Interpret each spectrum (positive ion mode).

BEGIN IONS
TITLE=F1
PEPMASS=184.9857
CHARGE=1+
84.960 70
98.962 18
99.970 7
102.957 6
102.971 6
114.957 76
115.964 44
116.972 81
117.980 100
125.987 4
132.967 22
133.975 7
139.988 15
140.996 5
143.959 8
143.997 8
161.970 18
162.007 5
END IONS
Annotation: Likely inorganic or metal-containing ion. (p = 0.80). tR 4.8 min.

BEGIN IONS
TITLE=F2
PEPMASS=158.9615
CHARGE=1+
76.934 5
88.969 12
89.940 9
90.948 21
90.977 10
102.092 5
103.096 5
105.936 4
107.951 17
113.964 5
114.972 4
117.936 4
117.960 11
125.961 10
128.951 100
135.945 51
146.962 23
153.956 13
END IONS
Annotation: Likely inorganic or metal-containing ion. (p = 0.80). tR 4.8 min.

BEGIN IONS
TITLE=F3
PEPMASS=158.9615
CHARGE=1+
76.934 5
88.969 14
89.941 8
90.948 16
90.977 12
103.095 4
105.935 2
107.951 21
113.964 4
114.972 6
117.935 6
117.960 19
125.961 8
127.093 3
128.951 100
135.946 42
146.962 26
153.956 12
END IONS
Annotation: Likely inorganic or metal-containing ion. (p = 0.80). tR 4.9 min.

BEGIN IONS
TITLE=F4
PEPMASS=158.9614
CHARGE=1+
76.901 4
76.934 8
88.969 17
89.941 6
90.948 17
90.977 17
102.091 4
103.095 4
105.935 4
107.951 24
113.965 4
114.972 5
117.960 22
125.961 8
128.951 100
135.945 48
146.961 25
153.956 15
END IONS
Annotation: Likely inorganic or metal-containing ion. (p = 0.80). tR 5.0 min.

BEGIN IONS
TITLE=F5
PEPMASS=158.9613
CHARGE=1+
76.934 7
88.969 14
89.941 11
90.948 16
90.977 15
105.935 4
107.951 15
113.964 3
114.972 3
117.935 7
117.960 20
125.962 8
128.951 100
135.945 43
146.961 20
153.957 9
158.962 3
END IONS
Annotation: Likely inorganic or metal-containing ion. (p = 0.80). tR 5.2 min.

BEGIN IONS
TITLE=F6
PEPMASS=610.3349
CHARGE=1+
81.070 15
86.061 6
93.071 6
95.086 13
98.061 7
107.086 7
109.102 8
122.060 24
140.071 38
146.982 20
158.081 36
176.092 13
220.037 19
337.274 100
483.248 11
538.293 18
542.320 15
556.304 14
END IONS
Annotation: Mass differences fit 3 H2O to 556.304. Low-mass fragments fit 122.060 C7H8NO+, 109.102 C8H13+, 107.086 C8H11+, 98.061 C5H8NO+, 95.086 C7H11+, 93.071 C7H9+, 81.070 C6H9+. tR 5.2 min.

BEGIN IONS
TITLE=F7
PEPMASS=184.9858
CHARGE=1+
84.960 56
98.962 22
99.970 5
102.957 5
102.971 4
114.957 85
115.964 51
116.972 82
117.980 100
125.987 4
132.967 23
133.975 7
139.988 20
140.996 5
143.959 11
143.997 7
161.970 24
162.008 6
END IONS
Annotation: Likely inorganic or metal-containing ion. (p = 0.80). tR 5.2 min.

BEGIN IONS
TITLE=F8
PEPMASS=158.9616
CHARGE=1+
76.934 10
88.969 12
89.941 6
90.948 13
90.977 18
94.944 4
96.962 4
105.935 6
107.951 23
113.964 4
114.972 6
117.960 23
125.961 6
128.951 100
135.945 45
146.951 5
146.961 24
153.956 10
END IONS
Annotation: Likely inorganic or metal-containing ion. (p = 0.80). tR 5.2 min.

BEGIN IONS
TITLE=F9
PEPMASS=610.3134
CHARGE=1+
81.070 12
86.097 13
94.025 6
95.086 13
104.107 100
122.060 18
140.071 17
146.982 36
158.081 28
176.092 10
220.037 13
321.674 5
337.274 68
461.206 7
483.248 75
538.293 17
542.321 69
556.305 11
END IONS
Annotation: Tentative composition C29H50NNaO9P+. This ion alone may not settle the call. (p = 0.51). tR 5.3 min.
Annotated peaks: m/z 81.070 C6H9+; m/z 86.097 C5H12N+; m/z 95.086 C7H11+; m/z 104.107 C5H14NO+; m/z 122.060 C7H8NO+; m/z 140.071 C7H10NO2+; m/z 146.982 C2H5NaO4P+; m/z 158.081 C7H12NO3+; m/z 176.092 C7H14NO4+; m/z 337.274 C19H38NaO3+; m/z 538.293 C26H46NNaO7P+ (C3H4O2 lost)

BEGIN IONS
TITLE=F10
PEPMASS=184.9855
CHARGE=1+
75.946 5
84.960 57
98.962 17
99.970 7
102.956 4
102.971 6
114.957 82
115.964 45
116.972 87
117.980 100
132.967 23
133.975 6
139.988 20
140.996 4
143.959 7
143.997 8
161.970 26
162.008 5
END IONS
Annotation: Likely inorganic or metal-containing ion. (p = 0.80). tR 5.3 min.

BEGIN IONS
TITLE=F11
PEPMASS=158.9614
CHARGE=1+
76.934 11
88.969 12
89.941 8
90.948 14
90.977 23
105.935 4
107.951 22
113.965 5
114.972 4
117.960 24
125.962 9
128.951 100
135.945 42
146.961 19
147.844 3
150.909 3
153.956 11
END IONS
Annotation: Likely inorganic or metal-containing ion. (p = 0.80). tR 5.4 min.

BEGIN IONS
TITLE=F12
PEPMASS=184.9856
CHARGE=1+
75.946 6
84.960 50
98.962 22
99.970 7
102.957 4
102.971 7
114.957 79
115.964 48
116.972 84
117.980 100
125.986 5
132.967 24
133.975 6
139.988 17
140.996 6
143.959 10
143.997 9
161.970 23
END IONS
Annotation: Likely inorganic or metal-containing ion. (p = 0.80). tR 5.4 min.

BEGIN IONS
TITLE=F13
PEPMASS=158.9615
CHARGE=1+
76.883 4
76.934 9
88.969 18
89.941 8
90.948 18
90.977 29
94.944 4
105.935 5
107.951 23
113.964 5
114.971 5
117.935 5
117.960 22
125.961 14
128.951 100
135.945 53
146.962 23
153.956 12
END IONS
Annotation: Likely inorganic or metal-containing ion. (p = 0.80). tR 5.5 min.

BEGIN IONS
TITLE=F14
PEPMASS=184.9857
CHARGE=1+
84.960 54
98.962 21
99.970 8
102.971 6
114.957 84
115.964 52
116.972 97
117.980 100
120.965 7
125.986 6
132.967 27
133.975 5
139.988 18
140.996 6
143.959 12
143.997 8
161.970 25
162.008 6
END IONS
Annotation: Likely inorganic or metal-containing ion. (p = 0.80). tR 5.5 min.

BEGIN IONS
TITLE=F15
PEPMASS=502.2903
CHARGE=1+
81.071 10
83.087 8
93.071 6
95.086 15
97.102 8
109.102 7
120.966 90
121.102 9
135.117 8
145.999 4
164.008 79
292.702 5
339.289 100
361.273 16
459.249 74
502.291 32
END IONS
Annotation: C23H46NNaO7P+; most likely C23H46NO7P as [M+Na]+. No structure assigned. Class: Glycerophospholipids. (p = 1.00). tR 5.6 min.
Annotated peaks: m/z 81.071 C6H9+; m/z 83.087 C6H11+; m/z 93.071 C7H9+; m/z 95.086 C7H11+; m/z 97.102 C7H13+; m/z 109.102 C8H13+; m/z 121.102 C9H13+; m/z 135.117 C10H15+; m/z 145.999 C2H6NNaO3P+; m/z 164.008 C2H8NNaO4P+; m/z 339.289 C19H40NaO3+; m/z 361.273 C21H38NaO3+; m/z 502.291 precursor

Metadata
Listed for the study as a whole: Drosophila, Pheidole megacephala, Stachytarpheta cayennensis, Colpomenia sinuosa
Acquired on: Q Exactive
Preparation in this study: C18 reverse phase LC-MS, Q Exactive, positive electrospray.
Run details: latitude and longitude as deposited: 21.63 N, 158.05 W; extract: methanol-water (4:1); material: insect; method: C18 reverse phase, positive mode, Q Exactive
Project: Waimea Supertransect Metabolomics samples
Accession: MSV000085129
